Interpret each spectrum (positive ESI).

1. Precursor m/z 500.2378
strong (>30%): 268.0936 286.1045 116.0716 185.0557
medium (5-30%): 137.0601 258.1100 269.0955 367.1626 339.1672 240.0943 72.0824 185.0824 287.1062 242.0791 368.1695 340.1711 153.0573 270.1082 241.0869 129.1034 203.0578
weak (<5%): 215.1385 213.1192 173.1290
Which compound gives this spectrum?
Low-mass fragments fit 116.0716 C5H10NO2+, 72.0824 C4H10N+. No formula scored well. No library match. Eluted at 136 s.

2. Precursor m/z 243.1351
strong (>30%): 84.0460 [C4H6NO+] 86.0983 [C5H12N+]
medium (5-30%): 132.1030 [C6H14NO2+] 197.1322 95.0503 [C6H7O+] 99.0442 [C5H7O2+] 87.1015
weak (<5%): 169.1254 135.0804 [C9H11O+] 152.1054 241.1442 109.0639 217.0715 85.0463 79.0568 105.0448 129.0703 137.0976 111.0820
What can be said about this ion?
Composition C11H19N2O4+; not identified further. Likely class: Carboxylic acids and derivatives. This scan alone may not settle the call. Confidence 0.97. Eluted at 157 s.

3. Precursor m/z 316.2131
strong (>30%): 149.0605 [C9H9O2+] 105.0346 [C7H5O+] 102.0926 [C5H12NO+]
medium (5-30%): 123.1174 [C9H15+] 150.0640
weak (<5%): 316.2141 [C16H30NO5+ (precursor)] 106.0384 128.1083 115.0416 182.0585 81.0720 84.0819 103.0946 170.0574 184.1702 197.0807 77.0414 194.0591 178.0636
Best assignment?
Ion C16H30NO5+, likely [M+H]+ of C16H29NO5; structure open. This scan alone may not settle the call. Confidence 0.85. Eluted at 142 s.
Candidates for C16H29NO5 [M+H]+, with the chance of each: COC(=O)CCC(=O)OCCN1C(C)(C)CC(O)CC1(C)C 9%; CC1(C)CC(OC(=O)CCCC(=O)O)CC(C)(C)N1CCO (in silico) 3%; other 88%

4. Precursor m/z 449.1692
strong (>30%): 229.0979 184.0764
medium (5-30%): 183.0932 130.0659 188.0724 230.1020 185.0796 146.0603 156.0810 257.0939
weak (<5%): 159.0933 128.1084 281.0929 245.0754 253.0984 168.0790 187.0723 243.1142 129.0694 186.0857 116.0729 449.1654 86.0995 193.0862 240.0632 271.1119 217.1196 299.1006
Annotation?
Formula candidates: C20H25N4O8+ (98% of fragment height). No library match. Eluted at 167 s.

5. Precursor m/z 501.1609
strong (>30%): 501.1607 [C20H30NaO13+ (precursor)]
medium (5-30%): 268.0932 185.0811 185.0564 [C10H10NaO2+]
weak (<5%): 286.1046 317.0856 258.1103 369.1157 [C15H22NaO9+] 116.0717 339.1701 [C14H27O9+] 187.0891 240.0993 367.1607 269.0945 327.1549 [C18H24NaO4+] 72.0792 279.1369 186.0854 237.0297 153.0574 206.0569 203.0227 261.1119 351.0587 471.1202 137.0614 [C8H9O2+] 287.1094 169.0465 [C6H10NaO4+]
What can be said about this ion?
Ion formula probably C20H30NaO13+. This scan alone may not settle the call. Confidence 0.77. Eluted at 143 s.
Candidates for C20H30O13 [M+Na]+, with the chance of each: Kelampayoside A, COc1cc(OC2OC(COC3OCC(O)(CO)C3O)C(O)C(O)C2O)cc(OC)c1OC 10%; other 90%

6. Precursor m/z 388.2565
strong (>30%): 89.0610 [C4H9O2+ (piece *CCOCCO)] 133.0867 [C6H13O3+ (piece *CCOCCOCCO)]
medium (5-30%): 177.1139 [C8H17O4+ (piece *CCOCCOCCOCCO)] 371.2294 [C16H35O9+]
weak (<5%): 134.0920 327.2043 [C14H31O8+ (piece *OCCOCCOCCOCCOCCOCCOCCO)] 221.1391 87.0453 107.0706 86.0978 372.2321 116.0702 90.0646 283.1771 146.0300 195.1207 225.1599 131.0731 174.1104 178.1184 233.0749 95.0889 123.0809 179.0703 151.0974 105.0377 239.1447
Annotation?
Likely Octaethylene glycol, OCCOCCOCCOCCOCCOCCOCCOCCO (C16H34O9, [M+NH4]+). Likely class: Organooxygen compounds. Confidence 0.88. Eluted at 170 s.
Candidates for C16H34O9 [M+NH4]+, with the chance of each: Octaethylene glycol, OCCOCCOCCOCCOCCOCCOCCOCCO 88%; other 12%

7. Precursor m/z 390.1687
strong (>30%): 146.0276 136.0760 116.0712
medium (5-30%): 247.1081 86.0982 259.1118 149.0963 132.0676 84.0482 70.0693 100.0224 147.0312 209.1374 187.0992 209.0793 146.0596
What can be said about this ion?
Low-mass fragments fit 116.0712 C5H10NO2+, 86.0982 C5H12N+. No formula scored well. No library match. Eluted at 163 s.

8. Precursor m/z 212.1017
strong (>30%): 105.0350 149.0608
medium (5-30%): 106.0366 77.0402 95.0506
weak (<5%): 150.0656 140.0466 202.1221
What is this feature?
Likely 2-(2-Hydroxyethoxy)ethyl benzoate, O=C(OCCOCCO)c1ccccc1 (C11H14O4, [M+H]+). Likely class: Benzene and substituted derivatives. The selected precursor is its M+1 isotope peak. Confidence 0.70. Eluted at 130 s.

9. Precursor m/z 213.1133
strong (>30%): 105.0344 [C7H5O+] 167.0707 [C9H11O3+] 107.0499 [C7H7O+] 149.0607 [C9H9O2+]
medium (5-30%): 123.0458 [C7H7O2+] 95.0497 [C6H7O+] 135.0803 [C9H11O+] 103.0551 [C8H7+] 106.0396 79.0554 [C6H7+] 77.0415 150.0636 122.0378 124.0533 151.0393 [C8H7O3+] 180.0798 115.0555 [C9H7+] 105.0700 [C8H9+] 168.0747 134.0360
weak (<5%): 147.0449 [C9H7O2+] 163.0749 [C10H11O2+] 120.0559 165.0563 [C9H9O3+] 119.0511 [C8H7O+] 193.1356 154.0655 92.0591
Which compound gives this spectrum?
Ion C11H17O4+, likely [M+H]+ of C11H16O4; structure open. Confidence 0.84. Eluted at 149 s.
Candidates for C11H16O4 [M+H]+, with the chance of each: 4-(3-hydroxypropyl)-2,6-dimethoxyphenol, COc1cc(CCCO)cc(OC)c1O 10%; 2-[2-hydroxyethoxy(phenyl)methoxy]ethanol, OCCOC(OCCO)c1ccccc1 4%; other 86%

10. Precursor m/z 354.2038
strong (>30%): 221.1656 [C13H21N2O+] 178.1233 [C11H16NO+]
medium (5-30%): 136.0767 [C8H10NO+] 222.1697 108.0821 [C7H10N+] 354.2017 [C17H28N3O5+ (precursor)] 198.0780 [C9H12NO4+] 153.1021 [C8H13N2O+] 206.1230
weak (<5%): 249.1621 [C14H21N2O2+] 193.1687 [C12H21N2+] 336.1979 195.1063 137.0769
What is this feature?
Ion formula probably C17H28N3O5+. Confidence 0.73. Eluted at 150 s.

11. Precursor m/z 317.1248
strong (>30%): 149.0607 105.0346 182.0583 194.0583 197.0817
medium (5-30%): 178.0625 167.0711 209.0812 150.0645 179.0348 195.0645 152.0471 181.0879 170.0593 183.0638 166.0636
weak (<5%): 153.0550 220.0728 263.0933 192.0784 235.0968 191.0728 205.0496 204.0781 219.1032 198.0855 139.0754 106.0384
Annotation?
[M+H]+ of C18H18O5; best candidate, uncertain: Diethylene glycol dibenzoate, O=C(OCCOCCOC(=O)c1ccccc1)c1ccccc1. The selected precursor is its M+2 isotope peak. Confidence 0.56. Eluted at 152 s.

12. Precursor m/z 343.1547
strong (>30%): 163.0760 [C10H11O2+] 105.0345 [C7H5O+]
medium (5-30%): 185.0823 [C9H13O4+] 153.0557 [C8H9O3+] 164.0781 106.0375 154.0616 181.0446
weak (<5%): 211.1448 95.0503 [C6H7O+] 125.0585 [C7H9O2+] 193.1355 184.1377 139.0388 142.1237 295.1670 198.1133
Which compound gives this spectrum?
[M+H]+ of C20H22O5; best candidate, uncertain: Di(propylene glycol) dibenzoate, CC(COCC(C)OC(=O)c1ccccc1)OC(=O)c1ccccc1. Likely class: Benzene and substituted derivatives. Confidence 0.59. Eluted at 147 s.
Candidates for C20H22O5 [M+H]+, with the chance of each: Di(propylene glycol) dibenzoate, CC(COCC(C)OC(=O)c1ccccc1)OC(=O)c1ccccc1 59%; 2-(2-benzoyloxypropoxy)propyl benzoate, CC(COC(=O)c1ccccc1)OCC(C)OC(=O)c1ccccc1 11%; 3-(3-benzoyloxypropoxy)propyl benzoate, O=C(OCCCOCCCOC(=O)c1ccccc1)c1ccccc1 10%; 2-(1-benzoyloxypropan-2-yloxy)propyl benzoate, CC(COC(=O)c1ccccc1)OC(C)COC(=O)c1ccccc1 9%; other 11%

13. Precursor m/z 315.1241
strong (>30%): 149.0605 [C9H9O2+] 105.0346 [C7H5O+]
medium (5-30%): 102.0924 150.0641
weak (<5%): 123.1175 106.0373 251.1389 115.0397 81.0716 128.1065 269.1503
What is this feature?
[M+H]+ of C18H18O5; best candidate, uncertain: Diethylene glycol dibenzoate, O=C(OCCOCCOC(=O)c1ccccc1)c1ccccc1. Confidence 0.56. Eluted at 141 s.
Candidates for C18H18O5 [M+H]+, with the chance of each: Diethylene glycol dibenzoate, O=C(OCCOCCOC(=O)c1ccccc1)c1ccccc1 56%; other 44%

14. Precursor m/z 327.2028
strong (>30%): 116.0718 [C5H10NO2+] 183.1138 [C9H15N2O2+] 89.0615
medium (5-30%): 133.0874 239.1393 [C12H19N2O3+] 84.0460 [C4H6NO+] 221.1288 [C12H17N2O2+] 70.0675 107.0499 [C7H7O+] 138.0942 325.1640 184.1163 223.1462 [C12H19N2O2+] 309.1799 155.1160 110.0717 [C5H8N3+] 136.0758 [C8H10NO+] 205.1325
weak (<5%): 212.1089 [C14H14NO+] 105.0330 [C7H5O+] 149.0965 [C10H13O+] 211.1083 [C10H15N2O3+] 177.1120 72.0798 [C4H10N+] 149.0630 237.1252 [C12H17N2O3+] 109.0651 [C7H9O+] 121.1015 [C9H13+]
Best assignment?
Ion C15H27N4O4+, likely [M+H]+ of C15H26N4O4; structure open. This scan alone may not settle the call. Confidence 0.86. Eluted at 158 s.
Candidates for C15H26N4O4 [M+H]+, with the chance of each: CC=C(N)C(=O)N1CCCC1C(=O)NC(CCCCN)C(=O)O (in silico) 11%; other 89%

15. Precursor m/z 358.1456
strong (>30%): 211.1447 [C11H19N2O2+] 163.0755 [C10H11O2+] 105.0341 [C7H5O+] 193.1346 [C11H17N2O+] 167.0821 [C8H11N2O2+] 116.0723 [C5H10NO2+]
medium (5-30%): 212.1460 70.0668 [C4H8N+] 156.0797 [C11H10N+] 123.0443 [C7H7O2+] 194.1378 120.0831 217.1348 [C13H17N2O+] 207.0257 130.0682 [C6H12NS+] 149.0629 [C6H13O2S+] 216.1248 [C10H18NO4+] 181.0486 104.0508 [C7H6N+] 165.1413 [C10H17N2+] 195.0762 [C9H11N2O3+] 177.0569 213.1217 [C10H17N2O3+] 122.0604 [C7H8NO+] 153.0575 [C5H13O3S+]
Identity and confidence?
Ion formula probably C15H24N3O5S+. Confidence 0.59. Eluted at 169 s.
Candidates, with the chance of each: CSCCC(NC(=O)C1CCC(=O)N1)C(=O)N1CCCC1C(=O)O as [M+H]+ (in silico) 12%; Glu-Met-Pro, CSCCC(NC(=O)C(N)CCC(=O)O)C(=O)N1CCCC1C(=O)O as [M+H-H2O]+ 7%; other 81%

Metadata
Sample origin: Homo sapiens
Instrument: maXis
Preparation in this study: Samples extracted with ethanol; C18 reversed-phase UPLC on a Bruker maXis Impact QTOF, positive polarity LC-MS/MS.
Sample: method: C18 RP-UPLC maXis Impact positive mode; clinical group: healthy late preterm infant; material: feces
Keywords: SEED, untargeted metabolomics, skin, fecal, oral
